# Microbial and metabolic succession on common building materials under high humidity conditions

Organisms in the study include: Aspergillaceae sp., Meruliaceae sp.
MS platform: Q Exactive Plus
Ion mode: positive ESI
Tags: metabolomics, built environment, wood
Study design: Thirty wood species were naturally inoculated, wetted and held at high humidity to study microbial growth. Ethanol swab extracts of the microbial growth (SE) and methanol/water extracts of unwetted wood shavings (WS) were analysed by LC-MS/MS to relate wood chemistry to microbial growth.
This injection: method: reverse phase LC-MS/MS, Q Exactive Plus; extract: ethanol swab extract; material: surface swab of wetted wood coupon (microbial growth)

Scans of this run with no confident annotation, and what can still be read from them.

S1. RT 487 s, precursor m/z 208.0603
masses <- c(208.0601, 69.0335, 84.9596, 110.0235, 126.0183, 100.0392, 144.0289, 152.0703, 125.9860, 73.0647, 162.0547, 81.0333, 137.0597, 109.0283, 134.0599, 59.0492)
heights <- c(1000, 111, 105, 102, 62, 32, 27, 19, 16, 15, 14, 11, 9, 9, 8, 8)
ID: Ion C10H10NO4+, likely [M+H]+ of C10H9NO4; structure open. (p = 0.76).
Peak formulas, by exact mass: 208.0601 C10H10NO4+ (precursor); 162.0547 C9H8NO2+; 152.0703 C8H10NO2+; 144.0289 C5H6NO4+; 137.0597 C8H9O2+; 134.0599 C8H8NO+; 126.0183 C5H4NO3+; 110.0235 C5H4NO2+; 109.0283 C6H5O2+; 100.0392 C4H6NO2+; 81.0333 C5H5O+; 69.0335 C4H5O+
Structure candidates for C10H9NO4 [M+H]+, most likely first: Pyranonigrin S, CC=Cc1oc2c(c(=O)c1O)C(=O)NC2 (41%); CC=Cc1oc2c(c(=O)c1O)NCC2=O (4%); something else (55%)

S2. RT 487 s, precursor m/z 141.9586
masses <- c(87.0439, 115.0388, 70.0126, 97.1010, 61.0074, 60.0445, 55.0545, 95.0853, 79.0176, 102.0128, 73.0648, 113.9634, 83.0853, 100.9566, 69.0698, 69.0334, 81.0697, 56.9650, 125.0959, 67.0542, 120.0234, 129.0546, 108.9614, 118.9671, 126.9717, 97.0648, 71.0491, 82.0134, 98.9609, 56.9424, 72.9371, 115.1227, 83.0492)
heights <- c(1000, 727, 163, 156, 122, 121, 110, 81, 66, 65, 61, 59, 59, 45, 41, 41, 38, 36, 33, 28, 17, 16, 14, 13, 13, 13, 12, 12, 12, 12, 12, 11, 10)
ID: Likely iron adduct ion: FeC3H4NO2+. A better scan would help confirm this. (p = 0.95)

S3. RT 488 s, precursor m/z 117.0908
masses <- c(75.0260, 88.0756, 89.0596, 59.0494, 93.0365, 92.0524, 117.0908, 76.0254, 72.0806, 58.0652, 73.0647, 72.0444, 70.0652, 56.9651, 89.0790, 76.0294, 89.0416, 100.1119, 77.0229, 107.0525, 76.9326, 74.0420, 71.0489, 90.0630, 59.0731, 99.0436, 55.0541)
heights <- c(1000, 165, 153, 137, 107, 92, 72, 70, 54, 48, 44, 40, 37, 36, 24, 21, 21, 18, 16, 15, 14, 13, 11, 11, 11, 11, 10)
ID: The ion is C6H13O2+. A better scan would help confirm this. Much of the strong signal is not assigned to this ion.

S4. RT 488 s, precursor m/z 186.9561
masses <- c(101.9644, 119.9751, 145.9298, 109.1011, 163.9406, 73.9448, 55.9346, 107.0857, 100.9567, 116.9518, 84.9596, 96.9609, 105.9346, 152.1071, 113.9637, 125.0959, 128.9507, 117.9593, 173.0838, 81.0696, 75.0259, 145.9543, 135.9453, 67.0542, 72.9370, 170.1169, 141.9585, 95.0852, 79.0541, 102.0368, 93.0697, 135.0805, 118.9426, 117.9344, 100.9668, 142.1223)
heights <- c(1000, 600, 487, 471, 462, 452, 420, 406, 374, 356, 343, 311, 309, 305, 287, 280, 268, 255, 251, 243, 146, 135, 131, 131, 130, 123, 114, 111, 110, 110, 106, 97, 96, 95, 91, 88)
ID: Likely inorganic or metal-containing ion. (p = 0.80)

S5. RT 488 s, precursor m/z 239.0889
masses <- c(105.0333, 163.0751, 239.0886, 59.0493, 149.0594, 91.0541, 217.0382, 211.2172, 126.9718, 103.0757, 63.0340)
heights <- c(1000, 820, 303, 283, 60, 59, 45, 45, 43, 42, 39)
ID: [M+Na]+ of C10H16O5; best candidate, uncertain: Lactone G (AA-DEG), O=C1CCCCC(=O)OCCOCCO1. This ion alone may not settle the call. (p = 0.58).
Peak formulas, by exact mass: 239.0886 C10H16NaO5+ (precursor); 163.0751 C10H11O2+; 149.0594 C9H9O2+; 105.0333 C7H5O+; 103.0757 C5H11O2+; 91.0541 C7H7+; 59.0493 C3H7O+

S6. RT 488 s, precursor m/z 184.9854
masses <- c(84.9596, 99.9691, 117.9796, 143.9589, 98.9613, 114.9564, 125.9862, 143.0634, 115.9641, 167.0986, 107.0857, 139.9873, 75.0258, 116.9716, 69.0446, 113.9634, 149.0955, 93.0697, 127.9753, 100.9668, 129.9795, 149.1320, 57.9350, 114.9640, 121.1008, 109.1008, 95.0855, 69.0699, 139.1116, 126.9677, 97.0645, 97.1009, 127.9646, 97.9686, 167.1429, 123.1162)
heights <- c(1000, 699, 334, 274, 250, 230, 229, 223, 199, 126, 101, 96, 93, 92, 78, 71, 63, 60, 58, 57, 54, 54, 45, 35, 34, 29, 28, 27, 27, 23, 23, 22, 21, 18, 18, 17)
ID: Likely inorganic or metal-containing ion. (p = 0.80)

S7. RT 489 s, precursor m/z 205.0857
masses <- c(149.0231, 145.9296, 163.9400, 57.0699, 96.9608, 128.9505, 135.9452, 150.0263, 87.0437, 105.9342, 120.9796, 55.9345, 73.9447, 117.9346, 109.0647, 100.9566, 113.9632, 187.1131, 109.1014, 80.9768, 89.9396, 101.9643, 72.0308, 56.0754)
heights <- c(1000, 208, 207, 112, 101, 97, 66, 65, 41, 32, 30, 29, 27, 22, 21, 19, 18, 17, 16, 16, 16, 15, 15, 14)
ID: Tentatively Monobutyl phthalate, CCCCOC(=O)c1ccccc1C(=O)O or a related isomer (C12H14O4, [M+H-H2O]+). (p = 0.67).
Peak formulas, by exact mass: 149.0231 C8H5O3+; 87.0437 C4H7O2+; 57.0699 C4H9+
Structure candidates for C12H14O4 [M+H-H2O]+, most likely first: Monobutyl phthalate, CCCCOC(=O)c1ccccc1C(=O)O (27%); something else (73%)

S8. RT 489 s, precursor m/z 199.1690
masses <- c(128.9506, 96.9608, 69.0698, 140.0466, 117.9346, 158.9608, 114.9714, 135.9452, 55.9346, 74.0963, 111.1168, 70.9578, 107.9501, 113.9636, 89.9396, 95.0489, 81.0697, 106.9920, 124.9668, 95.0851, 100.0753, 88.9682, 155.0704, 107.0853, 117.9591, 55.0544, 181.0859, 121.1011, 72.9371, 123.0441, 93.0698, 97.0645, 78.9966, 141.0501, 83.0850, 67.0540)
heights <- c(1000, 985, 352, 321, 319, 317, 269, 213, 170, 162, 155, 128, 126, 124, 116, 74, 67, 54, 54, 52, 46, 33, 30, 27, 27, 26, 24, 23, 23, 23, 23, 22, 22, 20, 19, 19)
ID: Best ion formula, uncertain: C12H23O2+. Much of the strong signal is not assigned to this ion.
